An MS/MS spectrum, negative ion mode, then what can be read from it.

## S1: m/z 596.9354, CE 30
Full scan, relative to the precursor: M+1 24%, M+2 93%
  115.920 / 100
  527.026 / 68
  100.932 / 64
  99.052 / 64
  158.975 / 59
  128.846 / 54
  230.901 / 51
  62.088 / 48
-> Reads as inorganic or metal-containing ion. RT 2.3 min.

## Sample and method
Instrument: Thermo Q Exactive HF-X Orbitrap
Method: reversed phase C30, polarity switching
Run type: pooled QC
This injection: sec fraction: QC Pool; chromatography: Reversed phase; Thermo Accucore C30 (150 x 2.1 mm, 2.6 µm); material: Blood (plasma); sample source: Plasma VLDL Fraction
Data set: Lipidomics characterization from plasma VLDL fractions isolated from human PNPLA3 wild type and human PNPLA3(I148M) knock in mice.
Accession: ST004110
